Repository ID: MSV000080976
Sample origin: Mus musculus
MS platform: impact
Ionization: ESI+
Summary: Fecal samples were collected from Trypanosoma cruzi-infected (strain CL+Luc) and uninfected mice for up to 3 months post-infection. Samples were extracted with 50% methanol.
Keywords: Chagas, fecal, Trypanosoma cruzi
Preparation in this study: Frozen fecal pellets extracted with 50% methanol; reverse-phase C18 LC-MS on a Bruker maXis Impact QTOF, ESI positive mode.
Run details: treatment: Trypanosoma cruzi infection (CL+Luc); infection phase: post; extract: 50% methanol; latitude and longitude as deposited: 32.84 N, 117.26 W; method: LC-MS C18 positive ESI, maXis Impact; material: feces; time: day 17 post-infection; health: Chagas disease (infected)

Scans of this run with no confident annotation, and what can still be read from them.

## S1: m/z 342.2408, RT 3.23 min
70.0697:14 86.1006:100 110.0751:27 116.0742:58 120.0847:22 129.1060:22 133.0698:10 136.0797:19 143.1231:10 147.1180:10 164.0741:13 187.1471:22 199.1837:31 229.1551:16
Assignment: Best ion formula, uncertain: C17H32N3O4+. This scan alone may not settle the call. Much of the strong signal is not assigned to this ion.

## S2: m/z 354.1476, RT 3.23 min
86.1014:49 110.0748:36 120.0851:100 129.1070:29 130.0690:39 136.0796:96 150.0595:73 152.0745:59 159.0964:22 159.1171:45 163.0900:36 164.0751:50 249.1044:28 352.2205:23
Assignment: Best ion formula, uncertain: C19H20N3O4+. Much of the strong signal is not assigned to this ion.

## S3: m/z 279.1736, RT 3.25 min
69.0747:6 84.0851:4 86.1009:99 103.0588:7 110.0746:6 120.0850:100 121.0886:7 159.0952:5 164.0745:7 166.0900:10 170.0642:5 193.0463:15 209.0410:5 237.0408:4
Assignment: Best ion formula, uncertain: C15H23N2O3+. This scan alone may not settle the call. Much of the strong signal is not assigned to this ion.

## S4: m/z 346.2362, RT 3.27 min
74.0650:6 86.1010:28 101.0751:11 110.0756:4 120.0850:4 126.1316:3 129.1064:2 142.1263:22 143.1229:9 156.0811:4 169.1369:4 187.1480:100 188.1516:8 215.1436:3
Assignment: Likely formula C16H31N3O5 ([M+H]+, ion C16H32N3O5+). This scan alone may not settle the call.
Annotated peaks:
m/z 187.1480 C14H19+

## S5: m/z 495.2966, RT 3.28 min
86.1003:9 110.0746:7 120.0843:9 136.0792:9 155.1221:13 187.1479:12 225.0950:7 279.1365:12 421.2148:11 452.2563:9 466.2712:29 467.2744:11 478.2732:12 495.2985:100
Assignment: Likely formula C28H38N4O4 ([M+H]+, ion C28H39N4O4+).
Chance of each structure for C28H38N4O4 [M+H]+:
0.14 O=C1CC2NCCCNCCCCN(CCCN1)C(=O)CCc1ccc(O)c(c1)Oc1ccc2cc1 (in silico)
0.03 O=C1CC2NCCCNCCCCN(CCCN1)C(=O)C(Cc1ccc(O)cc1)c1cc2ccc1O (in silico)
0.83 none of these
Annotated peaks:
m/z 187.1479 C14H19+
m/z 279.1365 C14H19N2O4+
m/z 421.2148 C25H29N2O4+ (C3H10N2 lost)
m/z 452.2563 C26H34N3O4+ (C2H5N lost)
m/z 466.2712 C27H36N3O4+ (CH3N lost)
m/z 478.2732 C28H36N3O4+ (NH3 lost)
m/z 495.2985 precursor

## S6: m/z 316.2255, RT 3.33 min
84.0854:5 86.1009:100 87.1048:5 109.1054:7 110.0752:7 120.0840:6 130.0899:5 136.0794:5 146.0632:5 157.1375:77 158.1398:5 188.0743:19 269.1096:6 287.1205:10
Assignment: Likely formula C15H29N3O4 ([M+H]+, ion C15H30N3O4+). Much of the strong signal is not assigned to this ion.

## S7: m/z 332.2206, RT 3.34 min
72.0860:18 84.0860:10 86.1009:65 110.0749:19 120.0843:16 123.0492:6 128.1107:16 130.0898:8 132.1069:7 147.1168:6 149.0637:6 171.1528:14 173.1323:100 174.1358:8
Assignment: Best ion formula, uncertain: C15H30N3O5+. Much of the strong signal is not assigned to this ion.

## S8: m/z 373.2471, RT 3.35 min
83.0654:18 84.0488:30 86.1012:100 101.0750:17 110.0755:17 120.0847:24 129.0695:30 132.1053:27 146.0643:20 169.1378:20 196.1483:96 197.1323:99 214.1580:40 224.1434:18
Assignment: Not annotated.

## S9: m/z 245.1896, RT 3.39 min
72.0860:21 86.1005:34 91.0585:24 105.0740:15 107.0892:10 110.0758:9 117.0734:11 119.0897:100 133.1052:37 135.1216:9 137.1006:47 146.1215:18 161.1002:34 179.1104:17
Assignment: Best ion formula, uncertain: C17H25O+. The call may need more than this one scan. Much of the strong signal is not assigned to this ion.

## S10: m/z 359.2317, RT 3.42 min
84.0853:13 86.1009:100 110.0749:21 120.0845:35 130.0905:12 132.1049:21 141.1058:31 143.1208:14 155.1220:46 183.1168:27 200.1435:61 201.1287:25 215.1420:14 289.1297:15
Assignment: Best ion formula, uncertain: C16H31N4O5+. This scan alone may not settle the call. Much of the strong signal is not assigned to this ion.

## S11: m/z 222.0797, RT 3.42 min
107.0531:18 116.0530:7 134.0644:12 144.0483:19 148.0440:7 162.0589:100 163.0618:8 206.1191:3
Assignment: Likely formula C8H15NO4S ([M+H]+, ion C8H16NO4S+).
Annotated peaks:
m/z 107.0531 C4H11OS+
m/z 116.0530 C5H10NS+
m/z 134.0644 C5H12NOS+ (C3H4O3 lost)
m/z 144.0483 C6H10NOS+ (C2H6O3 lost)
m/z 148.0440 C5H10NO2S+ (C3H6O2 lost)
m/z 162.0589 C6H12NO2S+ (C2H4O2 lost)

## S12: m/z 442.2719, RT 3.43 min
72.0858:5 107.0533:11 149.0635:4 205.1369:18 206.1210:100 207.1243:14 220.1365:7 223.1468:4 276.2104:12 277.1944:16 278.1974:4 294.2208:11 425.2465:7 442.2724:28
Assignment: Best ion formula, uncertain: C25H36N3O4+. This scan alone may not settle the call. Much of the strong signal is not assigned to this ion.

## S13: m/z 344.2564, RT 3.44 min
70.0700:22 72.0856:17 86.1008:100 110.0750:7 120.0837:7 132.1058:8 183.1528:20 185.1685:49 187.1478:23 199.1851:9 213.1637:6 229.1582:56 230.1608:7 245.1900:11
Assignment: Best ion formula, uncertain: C17H34N3O4+. This scan alone may not settle the call. Much of the strong signal is not assigned to this ion.

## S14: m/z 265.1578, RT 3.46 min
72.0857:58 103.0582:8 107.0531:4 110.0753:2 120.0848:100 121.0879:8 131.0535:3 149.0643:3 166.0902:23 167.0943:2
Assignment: The ion is C14H21N2O3+. This scan alone may not settle the call. Much of the strong signal is not assigned to this ion.

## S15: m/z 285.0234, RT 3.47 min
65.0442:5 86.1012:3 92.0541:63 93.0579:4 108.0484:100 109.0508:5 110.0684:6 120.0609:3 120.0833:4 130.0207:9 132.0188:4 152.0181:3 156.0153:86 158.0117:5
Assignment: Likely Sulfachloropyridazine, Nc1ccc(S(=O)(=O)Nc2ccc(Cl)nn2)cc1 (C10H9ClN4O2S, [M+H]+).

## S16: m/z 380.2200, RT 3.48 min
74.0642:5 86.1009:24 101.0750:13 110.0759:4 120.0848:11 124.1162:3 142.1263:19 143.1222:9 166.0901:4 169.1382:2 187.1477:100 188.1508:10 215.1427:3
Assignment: Tentatively Thr-Ile-Phe, CCC(C)C(NC(=O)C(N)C(C)O)C(=O)NC(Cc1ccccc1)C(=O)O or a related isomer (C19H29N3O5, [M+H]+). Likely class: Polypeptides. This scan alone may not settle the call.
Chance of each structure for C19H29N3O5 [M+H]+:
0.07 Thr-Ile-Phe, CCC(C)C(NC(=O)C(N)C(C)O)C(=O)NC(Cc1ccccc1)C(=O)O
0.04 Ile-Thr-Phe, CCC(C)C(N)C(=O)NC(C(=O)NC(Cc1ccccc1)C(=O)O)C(C)O
0.04 Leu-Thr-Phe, CC(C)CC(N)C(=O)NC(C(=O)NC(Cc1ccccc1)C(=O)O)C(C)O
0.03 Thr-Leu-Phe, CC(C)CC(NC(=O)C(N)C(C)O)C(=O)NC(Cc1ccccc1)C(=O)O
0.82 none of these
Annotated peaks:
m/z 187.1477 C14H19+

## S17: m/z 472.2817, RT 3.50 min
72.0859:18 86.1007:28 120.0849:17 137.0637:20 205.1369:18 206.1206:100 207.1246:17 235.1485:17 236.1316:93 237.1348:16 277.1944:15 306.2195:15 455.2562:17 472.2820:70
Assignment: Likely formula C26H37N3O5 ([M+H]+, ion C26H38N3O5+).

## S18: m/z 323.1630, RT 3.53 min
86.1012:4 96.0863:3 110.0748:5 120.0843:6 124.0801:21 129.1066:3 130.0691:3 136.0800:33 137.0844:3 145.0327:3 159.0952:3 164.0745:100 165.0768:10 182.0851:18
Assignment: Best ion formula, uncertain: C16H23N2O5+. Much of the strong signal is not assigned to this ion.

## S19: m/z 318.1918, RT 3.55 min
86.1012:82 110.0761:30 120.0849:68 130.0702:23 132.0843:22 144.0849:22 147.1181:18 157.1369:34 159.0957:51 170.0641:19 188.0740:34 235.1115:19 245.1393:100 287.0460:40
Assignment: Best ion formula, uncertain: C15H28NO6+. The call may need more than this one scan. Much of the strong signal is not assigned to this ion.

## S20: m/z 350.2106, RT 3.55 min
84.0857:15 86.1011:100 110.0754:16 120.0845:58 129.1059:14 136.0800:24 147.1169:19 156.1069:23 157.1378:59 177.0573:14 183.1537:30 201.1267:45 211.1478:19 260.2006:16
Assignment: Likely formula C18H27N3O4 ([M+H]+, ion C18H28N3O4+). Much of the strong signal is not assigned to this ion.

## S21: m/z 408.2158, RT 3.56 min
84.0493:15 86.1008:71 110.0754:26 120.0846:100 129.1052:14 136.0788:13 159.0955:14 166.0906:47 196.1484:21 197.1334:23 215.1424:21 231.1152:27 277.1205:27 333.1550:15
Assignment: The ion is C20H30N3O6+. This scan alone may not settle the call. Much of the strong signal is not assigned to this ion.

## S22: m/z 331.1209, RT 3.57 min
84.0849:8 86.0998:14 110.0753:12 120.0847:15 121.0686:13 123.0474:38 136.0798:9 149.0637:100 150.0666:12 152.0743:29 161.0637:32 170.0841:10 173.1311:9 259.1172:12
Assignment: Best ion formula, uncertain: C18H19O6+. This scan alone may not settle the call. Much of the strong signal is not assigned to this ion.

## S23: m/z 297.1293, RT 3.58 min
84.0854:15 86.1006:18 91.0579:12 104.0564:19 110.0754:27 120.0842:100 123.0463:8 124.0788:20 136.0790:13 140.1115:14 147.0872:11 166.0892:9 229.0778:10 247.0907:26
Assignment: Likely formula C14H20N2O3S ([M+H]+, ion C14H21N2O3S+). Likely class: Carboxylic acids and derivatives.
Chance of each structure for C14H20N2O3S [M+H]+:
0.08 H-Phe-Met-OH, CSCCC(NC(=O)C(N)Cc1ccccc1)C(=O)O
0.04 CSCCC(NC(=O)C(C)c1ccc(N)cc1)C(=O)O (in silico)
0.88 none of these
Annotated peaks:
m/z 91.0579 C4H11S+
m/z 120.0842 C5H14NS+
m/z 136.0790 C5H14NOS+
m/z 247.0907 C13H15N2OS+ (CH6O2 lost)

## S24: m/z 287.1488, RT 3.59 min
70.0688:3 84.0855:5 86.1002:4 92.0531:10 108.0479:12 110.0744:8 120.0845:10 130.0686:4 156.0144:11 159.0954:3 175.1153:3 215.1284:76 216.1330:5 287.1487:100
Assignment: Likely formula C12H24O6 ([M+Na]+, ion C12H24NaO6+). This scan alone may not settle the call.
Chance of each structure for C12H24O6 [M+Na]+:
0.39 3-[2-[2-(2-propoxyethoxy)ethoxy]ethoxy]propanoic acid, CCCOCCOCCOCCOCCC(=O)O
0.61 none of these

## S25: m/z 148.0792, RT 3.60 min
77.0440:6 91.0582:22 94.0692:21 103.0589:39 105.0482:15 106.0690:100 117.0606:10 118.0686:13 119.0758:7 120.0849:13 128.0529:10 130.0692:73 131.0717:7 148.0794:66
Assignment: Likely formula C6H13NOS ([M+H]+, ion C6H14NOS+). This scan alone may not settle the call.
Annotated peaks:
m/z 91.0582 C4H11S+ (C2H3NO lost)
m/z 103.0589 C5H11S+ (CH3NO lost)
m/z 106.0690 C4H12NS+ (C2H2O lost)
m/z 118.0686 C5H12NS+ (CH2O lost)
m/z 120.0849 C5H14NS+ (CO lost)
m/z 130.0692 C6H12NS+ (H2O lost)
m/z 148.0794 precursor

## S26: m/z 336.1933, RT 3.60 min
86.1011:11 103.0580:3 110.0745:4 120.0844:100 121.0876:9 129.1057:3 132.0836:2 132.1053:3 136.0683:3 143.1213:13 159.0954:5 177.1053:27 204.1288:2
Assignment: The ion is C17H26N3O4+. This scan alone may not settle the call. Much of the strong signal is not assigned to this ion.

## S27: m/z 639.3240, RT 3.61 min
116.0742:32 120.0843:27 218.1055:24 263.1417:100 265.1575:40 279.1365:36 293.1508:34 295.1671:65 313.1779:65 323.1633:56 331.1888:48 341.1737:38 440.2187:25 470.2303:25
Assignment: Best ion formula, uncertain: C30H47N4O11+.
Chance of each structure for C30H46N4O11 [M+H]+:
0.14 CC(C)CC(NC(=O)C(NCC(=O)C(O)C(O)C(O)CO)C(C)O)C(=O)NC(Cc1ccccc1)C(=O)N1CCCC1C(=O)O (in silico)
0.86 none of these
Annotated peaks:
m/z 263.1417 C14H19N2O3+
m/z 265.1575 C14H21N2O3+
m/z 279.1365 C14H19N2O4+
m/z 293.1508 C15H21N2O4+
m/z 295.1671 C15H23N2O4+
m/z 313.1779 C15H25N2O5+
m/z 323.1633 C16H23N2O5+
m/z 331.1888 C15H27N2O6+
m/z 341.1737 C16H25N2O6+

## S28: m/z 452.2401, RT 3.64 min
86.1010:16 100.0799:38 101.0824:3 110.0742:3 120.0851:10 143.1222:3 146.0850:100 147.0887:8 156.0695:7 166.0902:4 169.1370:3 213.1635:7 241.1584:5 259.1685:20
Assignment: Likely formula C22H33N3O7 ([M+H]+, ion C22H34N3O7+). Likely class: Carboxylic acids and derivatives.
Annotated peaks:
m/z 213.1635 C16H21+
m/z 259.1685 C12H23N2O4+

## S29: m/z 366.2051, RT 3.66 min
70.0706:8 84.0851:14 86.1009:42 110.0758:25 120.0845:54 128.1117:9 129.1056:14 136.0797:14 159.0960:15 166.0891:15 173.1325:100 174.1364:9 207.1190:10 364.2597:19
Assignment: Best ion formula, uncertain: C18H28N3O5+. This scan alone may not settle the call. Much of the strong signal is not assigned to this ion.
